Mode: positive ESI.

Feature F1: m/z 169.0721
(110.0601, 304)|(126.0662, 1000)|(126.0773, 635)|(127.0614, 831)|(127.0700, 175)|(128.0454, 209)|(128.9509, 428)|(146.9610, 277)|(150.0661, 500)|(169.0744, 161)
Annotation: Ion C6H9N4O2+, likely [M+H]+ of C6H8N4O2; structure open. tR 11.7 min.

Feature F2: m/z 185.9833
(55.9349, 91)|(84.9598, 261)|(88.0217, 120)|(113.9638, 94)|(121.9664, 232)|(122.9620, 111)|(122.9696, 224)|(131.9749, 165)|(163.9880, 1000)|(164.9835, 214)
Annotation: Likely inorganic or metal-containing ion. tR 12.0 min.

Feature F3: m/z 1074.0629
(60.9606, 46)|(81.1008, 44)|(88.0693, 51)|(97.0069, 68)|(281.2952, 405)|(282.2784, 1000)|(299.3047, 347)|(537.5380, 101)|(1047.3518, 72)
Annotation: Tentative composition C68H137N4O4+. tR 11.4 min.
Candidates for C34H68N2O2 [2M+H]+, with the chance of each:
- N-[2-(hexadecanoylamino)ethyl]hexadecanamide, CCCCCCCCCCCCCCCC(=O)NCCNC(=O)CCCCCCCCCCCCCCC: 0.30
- 2-pentyl-N-[2-(2-pentylundecanoylamino)ethyl]undecanamide, CCCCCCCCCC(CCCCC)C(=O)NCCNC(=O)C(CCCCC)CCCCCCCCC: 0.03
- CCCCCCCCCCCCCCCC(=O)NCC(C)CNC(=O)CCCCCCCCCCCCC (in silico): 0.03
- other: 0.64
Peak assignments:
- 281.2952 C18H37N2+
- 282.2784 C18H36NO+
- 299.3047 C18H39N2O+

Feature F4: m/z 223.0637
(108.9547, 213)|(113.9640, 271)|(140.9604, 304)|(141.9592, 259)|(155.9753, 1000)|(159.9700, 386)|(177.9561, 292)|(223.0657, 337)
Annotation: Likely inorganic or metal-containing ion. tR 8.2 min.

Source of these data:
Mass spectrometer: Q Exactive
Study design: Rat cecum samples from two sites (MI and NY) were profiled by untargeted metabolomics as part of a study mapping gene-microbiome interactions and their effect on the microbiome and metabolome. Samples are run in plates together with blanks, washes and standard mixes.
Run type: blank
Method: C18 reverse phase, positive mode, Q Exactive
Title: CMI - SEED - Cecum Metabolomics
MassIVE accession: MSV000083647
